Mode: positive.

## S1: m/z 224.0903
strong (>30%): 178.0859 [C10H12NO2+ (CH2O2 lost)] 224.0896 [precursor]
medium (5-30%): 88.0377 137.0552 148.0701 161.0592 [C10H9O2+ (CH5NO2 lost)] 162.0536 [C9H8NO2+ (C2H6O2 lost)] 176.0716
weak (<5%): 107.0383 128.0568 133.0684 138.0219 143.0495 143.9693 146.0599 149.0485 151.0721 170.9165 179.0924 189.0342 196.0981 213.0038
Call: Ion formula probably C11H14NO4+. (p = 0.84). Eluted at 0.6 min.

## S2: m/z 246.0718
strong (>30%): 126.0105
medium (5-30%): 125.0060 130.0482 [C3H9NNaO3+ (C8H4O lost)] 144.0250 145.0287 [C9H5O2+ (C2H8NNaO2 lost)] 191.9819 198.0324 213.0493 227.0562 246.0727 [precursor]
weak (<5%): 123.0518 127.0477 128.0009 143.1171 157.0878 178.9972 185.0286 195.0398 227.0358 227.1366 228.0693 244.0234
Call: Ion formula probably C11H13NNaO4+. This ion alone may not settle the call. (p = 0.73). Eluted at 0.6 min.

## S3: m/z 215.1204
strong (>30%): 95.0493 [C6H7O+ (C4H12N2S lost)] 125.0046 170.0627 [C8H12NOS+ (C2H7N lost)] 215.1182 [precursor]
medium (5-30%): 84.9590 119.0575 126.0101 127.0185 128.9461 138.0724 143.0827 153.0331 174.1840 189.9024
weak (<5%): 96.0541 126.0891 133.0421 [C4H9N2OS+ (C6H10 lost)] 167.9416 173.0289 198.1048
Call: Ion formula probably C10H19N2OS+. The call may need more than this one scan. (p = 0.64). Eluted at 0.6 min.
Ranked candidates for C10H18N2OS [M+H]+: CN(C)Cc1ccc(CSCCN)o1 26% | not listed 74%

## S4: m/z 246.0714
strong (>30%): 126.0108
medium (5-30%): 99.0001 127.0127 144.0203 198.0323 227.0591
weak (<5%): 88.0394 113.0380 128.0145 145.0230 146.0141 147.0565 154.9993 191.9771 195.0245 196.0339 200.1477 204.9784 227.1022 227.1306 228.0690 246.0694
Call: Probably not a sample metabolite as such: iron adduct ion, FeC10H22OS+. (p = 0.53). Eluted at 0.6 min.

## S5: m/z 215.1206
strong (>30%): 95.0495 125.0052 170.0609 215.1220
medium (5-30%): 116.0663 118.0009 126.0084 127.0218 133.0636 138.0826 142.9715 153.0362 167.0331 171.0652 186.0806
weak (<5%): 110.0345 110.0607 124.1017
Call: Ion formula probably C10H19N2OS+. The call may need more than this one scan. Much of the strong signal is not assigned to this ion. Eluted at 0.6 min.

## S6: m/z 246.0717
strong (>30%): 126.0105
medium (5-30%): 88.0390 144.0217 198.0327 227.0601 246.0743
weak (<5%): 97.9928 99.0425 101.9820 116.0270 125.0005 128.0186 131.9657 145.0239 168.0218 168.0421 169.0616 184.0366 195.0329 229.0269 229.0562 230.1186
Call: Probably not a sample metabolite as such: iron adduct ion, FeC10H22OS+. (p = 0.53). Eluted at 0.6 min.

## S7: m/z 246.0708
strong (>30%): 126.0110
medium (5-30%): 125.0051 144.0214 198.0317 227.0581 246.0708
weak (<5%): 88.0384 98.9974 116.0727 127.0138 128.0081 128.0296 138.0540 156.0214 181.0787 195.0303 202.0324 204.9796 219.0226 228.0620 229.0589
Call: Probably not a sample metabolite as such: iron adduct ion, FeC10H22OS+. (p = 0.53). Eluted at 0.6 min.

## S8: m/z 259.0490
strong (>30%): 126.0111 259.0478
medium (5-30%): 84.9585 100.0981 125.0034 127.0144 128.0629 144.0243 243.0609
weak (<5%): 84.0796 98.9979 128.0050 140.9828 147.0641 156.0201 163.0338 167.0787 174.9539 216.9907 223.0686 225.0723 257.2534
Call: Tentative formulas, best first: C8H11N4O4S+ (score 0.12, explains 48%). Eluted at 0.7 min.

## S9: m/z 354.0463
strong (>30%): 205.0204 [C5H9N4OS2+ (C3H7N3O2S lost)]
medium (5-30%): 113.0114 127.0490 [C5H7N2O2+] 140.1049 141.0732 155.0370 156.0459 [C5H8N4S+•] 158.0575 175.0277 [C4H7N4O2S+ (C4H9N3OS2 lost)] 190.0997 204.9951 209.9590 235.8800 248.0628 [C7H14N5OS2+ (CH2N2O2S lost)] 267.0461 275.9105 302.9526 308.0590 [C7H14N7O3S2+ (CH2S lost)] 318.9148 330.8765
Call: [M+H]+ of C8H15N7O3S3, probably Famotidine sulfoxide, NC(N)=Nc1nc(CS(=O)CCC(N)=NS(N)(=O)=O)cs1. Likely class: Azoles. (p = 0.70). Eluted at 0.7 min.
Ranked candidates for C8H15N7O3S3 [M+H]+: Famotidine sulfoxide, NC(N)=Nc1nc(CS(=O)CCC(N)=NS(N)(=O)=O)cs1 70% | not listed 30%

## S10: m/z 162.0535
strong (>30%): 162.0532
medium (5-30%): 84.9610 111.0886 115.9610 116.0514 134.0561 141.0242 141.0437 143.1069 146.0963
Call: Ion formula probably C7H9NNaO2+. This scan alone may not settle the call. Eluted at 0.8 min.

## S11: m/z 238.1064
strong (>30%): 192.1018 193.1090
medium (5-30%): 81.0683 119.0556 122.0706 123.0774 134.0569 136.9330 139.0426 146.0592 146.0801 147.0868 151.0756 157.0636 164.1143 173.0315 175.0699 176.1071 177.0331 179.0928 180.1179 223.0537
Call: Neutral losses: CH2O2 to 192.1018. Tentative formulas, best first: C12H16NO4+ (score 0.82, explains 51%). The first would be C12H15NO4 as [M+H]+. Under C12H16NO4+: fragments: 192.1018 C11H14NO2+, 176.1071 C11H14NO+, 157.0636 C11H9O+, 151.0756 C9H11O2+, 146.0801 C6H12NO3+, 146.0592 C9H8NO+. Eluted at 0.8 min.

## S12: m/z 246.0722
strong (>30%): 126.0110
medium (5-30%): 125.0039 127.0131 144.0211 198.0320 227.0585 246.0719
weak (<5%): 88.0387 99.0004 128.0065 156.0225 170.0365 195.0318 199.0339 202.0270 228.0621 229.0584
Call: Probably not a sample metabolite as such: iron adduct ion, FeC10H22OS+. (p = 0.53). Eluted at 0.8 min.

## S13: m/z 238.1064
strong (>30%): 192.1013 [C11H14NO2+ (CH2O2 lost)] 238.1064 [precursor]
medium (5-30%): 133.0886 [C9H11N+•] 151.0683 163.0492 175.0753 [C11H11O2+ (CH5NO2 lost)] 176.1007 177.0156 179.0931 [C10H13NO2+•] 193.0962 194.0756
weak (<5%): 88.0397 [C3H6NO2+ (C9H10O2 lost)] 89.0572 119.0722 [C8H9N+•] 135.0245 148.0908 161.0834 [C10H11NO+•] 187.1313 195.0635 198.0409 221.0049 236.2019
Call: Ion formula C12H16NO4+; adduct and structure open. This scan alone may not settle the call. (p = 0.91). Eluted at 0.8 min.

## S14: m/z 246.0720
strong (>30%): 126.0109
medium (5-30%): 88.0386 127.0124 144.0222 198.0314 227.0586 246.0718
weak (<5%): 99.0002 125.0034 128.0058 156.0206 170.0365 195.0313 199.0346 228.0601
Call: Probably not a sample metabolite as such: iron adduct ion, FeC10H22OS+. (p = 0.53). Eluted at 0.8 min.

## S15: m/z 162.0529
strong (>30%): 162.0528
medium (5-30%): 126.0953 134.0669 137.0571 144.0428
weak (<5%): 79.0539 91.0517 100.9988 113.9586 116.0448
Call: Ion formula probably C7H9NNaO2+. Eluted at 0.9 min.

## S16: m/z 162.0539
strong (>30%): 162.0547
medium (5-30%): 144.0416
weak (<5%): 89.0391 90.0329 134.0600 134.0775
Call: Ion formula probably C9H8NO2+. Eluted at 0.9 min.

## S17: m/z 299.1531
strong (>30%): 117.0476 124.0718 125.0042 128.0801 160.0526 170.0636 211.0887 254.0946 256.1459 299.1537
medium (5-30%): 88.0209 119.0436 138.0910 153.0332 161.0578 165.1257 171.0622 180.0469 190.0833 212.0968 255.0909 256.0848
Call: Neutral losses: HNCO to 256.1459, C2H7N to 254.0946. Eluted at 0.9 min.

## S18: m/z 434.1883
strong (>30%): 434.1878 [precursor]
medium (5-30%): 128.0908 137.0389 169.1015 201.0679 204.0841 [C12H14NS+] 212.0862 [C11H16O2S+•] 239.1947 246.1262 253.0781 [C15H13N2S+ (C8H16NNaO2 lost)] 254.1743 [C15H23N2Na+•] 266.0952 289.1639 306.9314 323.1589 332.1386 368.2290 393.1804 414.1713 416.1855 417.1591 [C23H26N2NaO2S+ (NH3 lost)]
weak (<5%): 170.0292
Call: [M+Na]+ of C23H29N3O2S; a weak lead is Acetophenazine, CC(=O)c1ccc2c(c1)N(CCCN1CCN(CCO)CC1)c1ccccc1S2 or something close to it. This scan alone may not settle the call. (p = 0.58). Eluted at 0.9 min.
Ranked candidates for C23H29N3O2S [M+Na]+: Acetophenazine, CC(=O)c1ccc2c(c1)N(CCCN1CCN(CCO)CC1)c1ccccc1S2 31% | not listed 69%

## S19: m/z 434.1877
strong (>30%): 434.1885 [precursor]
medium (5-30%): 110.0998 127.0776 169.0942 [C6H14N2NaO2+] 177.1229 182.1227 193.0467 198.1169 201.0687 210.0453 246.1238 248.0863 260.0276 [C15H9NaOS+•] 266.1060 272.1488 [C14H21N2NaO2+•] 310.2198 313.1987 [C21H29S+ (C2N3NaO2 lost)] 347.1628 368.2294 393.1946 394.1589 417.1571 [C23H26N2NaO2S+ (NH3 lost)]
Call: [M+Na]+ of C23H29N3O2S; a weak lead is Acetophenazine, CC(=O)c1ccc2c(c1)N(CCCN1CCN(CCO)CC1)c1ccccc1S2 or something close to it. This scan alone may not settle the call. (p = 0.59). Eluted at 0.9 min.
Ranked candidates for C23H29N3O2S [M+Na]+: Acetophenazine, CC(=O)c1ccc2c(c1)N(CCCN1CCN(CCO)CC1)c1ccccc1S2 31% | not listed 69%

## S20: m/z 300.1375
strong (>30%): 117.0469 [C4H9N2S+ (C9H13NO3 lost)] 124.0740 125.0050 [C6H5OS+ (C7H17N3O2 lost)] 160.0540 [C5H10N3OS+ (C8H12O2 lost)] 170.0616 211.0894 [C10H15N2OS+ (C3H7NO2 lost)] 256.1476 [C12H22N3OS+ (CO2 lost)]
medium (5-30%): 85.0750 [C4H9N2+] 86.0758 88.0178 97.9909 110.0605 [C6H8NO+ (C7H14N2O2S lost)] 118.0516 125.0417 [C7H9S+ (C6H13N3O3 lost)] 129.0493 138.0848 153.0367 [C8H9OS+ (C5H13N3O2 lost)] 154.0403 169.9991 212.0953 221.0200 254.0946 [C11H16N3O2S+ (C2H6O lost)]
Call: C13H22N3O3S+; most likely C13H21N3O3S as [M+H]+. No structure assigned. This scan alone may not settle the call. (p = 0.80). Eluted at 1.0 min.

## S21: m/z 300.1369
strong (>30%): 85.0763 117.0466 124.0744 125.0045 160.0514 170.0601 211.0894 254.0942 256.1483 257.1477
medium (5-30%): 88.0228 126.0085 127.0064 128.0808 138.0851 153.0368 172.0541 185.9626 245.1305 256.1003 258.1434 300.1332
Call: Neutral losses: C2H6O to 254.0942, C6H10O5 to 138.0851. Small ions: 128.0808 C5H10N3O+, 85.0763 C4H9N2+. Eluted at 1.0 min.

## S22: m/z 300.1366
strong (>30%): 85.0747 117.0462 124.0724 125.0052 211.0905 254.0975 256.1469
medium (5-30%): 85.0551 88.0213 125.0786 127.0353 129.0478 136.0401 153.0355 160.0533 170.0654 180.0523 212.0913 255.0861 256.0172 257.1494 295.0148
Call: Neutral losses: CO2 to 256.1469. Eluted at 1.0 min.

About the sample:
Sample origin: Homo sapiens
MS platform: maXis
Study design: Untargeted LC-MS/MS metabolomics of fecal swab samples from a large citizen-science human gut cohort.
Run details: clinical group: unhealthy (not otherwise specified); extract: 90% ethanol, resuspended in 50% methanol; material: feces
Project: AmericanGut3K dataset
Keywords: Fecal
